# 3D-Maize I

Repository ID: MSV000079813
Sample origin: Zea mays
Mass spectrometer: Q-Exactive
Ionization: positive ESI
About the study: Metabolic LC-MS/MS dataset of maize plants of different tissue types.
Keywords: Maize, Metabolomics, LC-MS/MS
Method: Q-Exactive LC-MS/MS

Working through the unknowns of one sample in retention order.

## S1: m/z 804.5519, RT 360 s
strong (>30%): 86.0970 [C5H12N+] 142.1338 146.9817 [C2H5NaO4P+] 621.4809 745.4821 [C41H71NaO8P+ (loss of C3H9N)] 804.5461 [precursor]
medium (5-30%): 81.0712 89.0612 95.0616 95.0867 [C7H11+] 97.0764 98.0726 99.0928 125.1089 133.0872 140.1187 141.1156 142.0992 144.1146 184.0757 [C12H10NO+] 599.5080 600.5095 [C33H72NNaO4P+] 622.4894 623.5063 [C41H67O4+] 746.4996
weak (<5%): 141.1061 142.0897 566.3940 791.2687
Call: Probably PC 36:4, C44H80NO8P, as [M+Na]+. Estimated probability 0.81.

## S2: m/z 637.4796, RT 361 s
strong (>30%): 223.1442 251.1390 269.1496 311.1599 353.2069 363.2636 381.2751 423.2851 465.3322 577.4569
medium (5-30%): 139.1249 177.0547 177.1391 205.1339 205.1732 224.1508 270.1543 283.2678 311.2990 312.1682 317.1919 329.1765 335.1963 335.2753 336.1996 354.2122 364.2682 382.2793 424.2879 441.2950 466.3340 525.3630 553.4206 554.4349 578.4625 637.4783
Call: Ion formula probably C39H66NaO5+. Another ion of the same compound would help confirm this.

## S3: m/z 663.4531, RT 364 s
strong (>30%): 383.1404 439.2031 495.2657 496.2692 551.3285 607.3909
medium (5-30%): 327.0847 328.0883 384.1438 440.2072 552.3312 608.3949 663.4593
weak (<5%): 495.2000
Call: Composition C42H64O4P+; not identified further.

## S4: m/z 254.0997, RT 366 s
strong (>30%): 87.0446 [C4H7O2+] 172.0968 [C8H14NO3+ (loss of C2H3NaO2)]
medium (5-30%): 173.1005 186.1130 [C9H16NO3+ (loss of CHNaO2)] 194.0786 [C8H13NNaO3+ (loss of C2H4O2)] 254.0993 [precursor]
weak (<5%): 101.0602 [C5H9O2+]
Call: [M+Na]+ of C10H17NO5; best candidate, uncertain: 2-[acetyl(2-acetyloxyethyl)amino]ethyl acetate, CC(=O)OCCN(CCOC(C)=O)C(C)=O. Class: Carboxylic acids and derivatives. Estimated probability 0.65.
Ranked candidates for C10H17NO5 [M+Na]+: 2-[acetyl(2-acetyloxyethyl)amino]ethyl acetate, CC(=O)OCCN(CCOC(C)=O)C(C)=O (65%); other (35%)

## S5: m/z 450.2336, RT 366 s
strong (>30%): 155.0703 [C8H11O3+] 433.2067
medium (5-30%): 111.0446 [C6H7O2+] 156.0739 173.0811 [C8H13O4+] 217.1106 [C13H15NO2+•] 389.1809 [C18H29O9+ (loss of C2H7NO)] 434.2105
weak (<5%): 83.0505 95.0870 433.1497 435.2209
Call: [M+NH4]+ of C20H32O10, probably 1,4,7,14,17,20-hexaoxacyclohexacosane-8,13,21,26-tetrone, O=C1CCCCC(=O)OCCOCCOC(=O)CCCCC(=O)OCCOCCO1. Class: Carboxylic acids and derivatives. Estimated probability 0.73.
Ranked candidates for C20H32O10 [M+NH4]+: 1,4,7,14,17,20-hexaoxacyclohexacosane-8,13,21,26-tetrone, O=C1CCCCC(=O)OCCOCCOC(=O)CCCCC(=O)OCCOCCO1 (73%); other (27%)

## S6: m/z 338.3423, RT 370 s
strong (>30%): 83.0861 [C6H11+] 95.0860 [C7H11+] 97.1016 [C7H13+] 321.3146 338.3417 [precursor]
medium (5-30%): 79.0555 81.0705 [C6H9+] 85.1026 86.0615 93.0713 97.0653 [C6H9O+] 100.0761 [C5H10NO+] 107.0870 109.1014 [C8H13+] 111.0809 [C7H11O+] 111.1170 [C8H15+] 114.0915 [C6H12NO+] 121.1014 [C9H13+] 123.1169 [C9H15+] 125.0963 [C8H13O+] 125.1326 [C9H17+] 128.1070 [C7H14NO+] 135.1170 [C10H15+] 139.1136 142.1228 [C8H16NO+] 149.1344 153.1298 156.1403 163.1479 [C12H19+] 177.1664 303.3043 304.3133 322.3182
weak (<5%): 136.1211 137.1337 [C10H17+] 191.1817
Call: C22H44NO+; most likely C22H43NO as [M+H]+. No structure assigned. Class: Fatty Acyls. Estimated probability 0.98.

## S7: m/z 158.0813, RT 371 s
strong (>30%): 86.0606 [C4H8NO+ (loss of C3H4O2)] 158.0812 [precursor]
medium (5-30%): 87.0449 [C4H7O2+ (loss of C3H5NO)] 87.0567 100.0764 [C5H10NO+ (loss of C2H2O2)] 112.0761 [C6H10NO+ (loss of CH2O2)] 114.0916 [C6H12NO+ (loss of CO2)] 120.0574 133.0636 136.0521 138.0681
weak (<5%): 77.0146 85.0773 100.1131 102.0929 114.1292 118.0415 119.0485 132.0573 140.1195
Call: Ion formula probably C7H12NO3+. Estimated probability 0.51.

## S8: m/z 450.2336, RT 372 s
strong (>30%): 155.0703 [C8H11O3+] 433.2069 [C20H33O10+ (loss of NH3)]
medium (5-30%): 111.0444 [C6H7O2+] 127.0773 156.0739 173.0810 [C8H13O4+] 217.1073 [C10H17O5+] 389.1803 434.2095
weak (<5%): 81.0712 83.0506 129.0564
Call: [M+NH4]+ of C20H32O10, probably 1,4,7,14,17,20-hexaoxacyclohexacosane-8,13,21,26-tetrone, O=C1CCCCC(=O)OCCOCCOC(=O)CCCCC(=O)OCCOCCO1. Class: Carboxylic acids and derivatives. Estimated probability 0.74.
Ranked candidates for C20H32O10 [M+NH4]+: 1,4,7,14,17,20-hexaoxacyclohexacosane-8,13,21,26-tetrone, O=C1CCCCC(=O)OCCOCCOC(=O)CCCCC(=O)OCCOCCO1 (74%); other (26%)

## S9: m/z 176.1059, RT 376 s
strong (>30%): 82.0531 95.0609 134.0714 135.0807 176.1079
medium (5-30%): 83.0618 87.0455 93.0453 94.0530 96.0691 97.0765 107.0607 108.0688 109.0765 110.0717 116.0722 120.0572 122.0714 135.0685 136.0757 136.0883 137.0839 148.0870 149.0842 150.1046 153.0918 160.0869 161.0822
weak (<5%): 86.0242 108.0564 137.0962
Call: By mass alone: 160.0869 C9H10N3+, 148.0870 C8H10N3+, 135.0807 C9H11O+, 134.0714 C7H8N3+, 122.0714 C6H8N3+, 110.0717 C5H8N3+, 109.0765 C6H9N2+, 107.0607 C6H7N2+.

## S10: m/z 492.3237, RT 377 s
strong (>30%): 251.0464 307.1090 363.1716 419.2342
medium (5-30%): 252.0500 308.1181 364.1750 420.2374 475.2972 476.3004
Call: Composition C28H47NO4P+; not identified further.

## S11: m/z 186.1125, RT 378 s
strong (>30%): 87.0446 [C4H7O2+ (loss of C5H9NO)] 101.0601 [C5H9O2+ (loss of C4H7NO)] 165.0106 186.1124 [precursor]
medium (5-30%): 88.0221 102.0635 116.9521 118.9676 119.9755 121.9662 123.9661 123.9820 146.9998 147.0684 147.0807 162.9949 164.9940
weak (<5%): 134.9637 163.9677
Call: Composition C9H16NO3+; not identified further. This scan alone may not settle the call. Estimated probability 0.97.

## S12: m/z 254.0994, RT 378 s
strong (>30%): 87.0446 [C4H7O2+] 172.0968 [C8H14NO3+ (loss of C2H3NaO2)]
medium (5-30%): 173.1004 186.1127 [C9H16NO3+ (loss of CHNaO2)] 194.0790 [C8H13NNaO3+ (loss of C2H4O2)]
weak (<5%): 101.0611
Call: [M+Na]+ of C10H17NO5; best candidate, uncertain: 2-[acetyl(2-acetyloxyethyl)amino]ethyl acetate, CC(=O)OCCN(CCOC(C)=O)C(C)=O. Class: Carboxylic acids and derivatives. Estimated probability 0.65.
Ranked candidates for C10H17NO5 [M+Na]+: 2-[acetyl(2-acetyloxyethyl)amino]ethyl acetate, CC(=O)OCCN(CCOC(C)=O)C(C)=O (65%); other (35%)

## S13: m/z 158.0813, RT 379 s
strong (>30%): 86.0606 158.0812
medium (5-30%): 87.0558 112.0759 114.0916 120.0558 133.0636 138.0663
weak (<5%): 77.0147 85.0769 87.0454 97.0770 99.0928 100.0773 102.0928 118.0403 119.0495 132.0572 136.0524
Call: Ion formula probably C7H12NO3+.

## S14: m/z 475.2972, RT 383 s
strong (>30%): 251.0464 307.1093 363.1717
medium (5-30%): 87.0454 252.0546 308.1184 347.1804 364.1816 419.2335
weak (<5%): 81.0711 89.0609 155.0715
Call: C28H44O4P+; most likely C28H43O4P as [M+H]+. No structure assigned.

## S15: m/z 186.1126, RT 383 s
strong (>30%): 87.0446 [C4H7O2+ (loss of C5H9NO)] 101.0601 [C5H9O2+ (loss of C4H7NO)] 165.0083 186.1125 [precursor]
medium (5-30%): 102.0634 121.9663 123.9645 123.9820 146.9978 162.9926 164.9916
weak (<5%): 100.0761 [C5H10NO+ (loss of C4H6O2)] 119.9753
Call: Composition C9H16NO3+; not identified further. This scan alone may not settle the call. Estimated probability 0.97.

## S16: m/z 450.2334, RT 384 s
strong (>30%): 155.0703 [C8H11O3+] 433.2068 [C20H33O10+ (loss of NH3)]
medium (5-30%): 111.0457 156.0739 173.0807 [C8H13O4+] 217.1072 [C10H17O5+] 389.1803 434.2099
weak (<5%): 83.0868 [C6H11+] 95.0870
Call: [M+NH4]+ of C20H32O10, probably 1,4,7,14,17,20-hexaoxacyclohexacosane-8,13,21,26-tetrone, O=C1CCCCC(=O)OCCOCCOC(=O)CCCCC(=O)OCCOCCO1. Class: Carboxylic acids and derivatives. Estimated probability 0.74.
Ranked candidates for C20H32O10 [M+NH4]+: 1,4,7,14,17,20-hexaoxacyclohexacosane-8,13,21,26-tetrone, O=C1CCCCC(=O)OCCOCCOC(=O)CCCCC(=O)OCCOCCO1 (74%); other (26%)
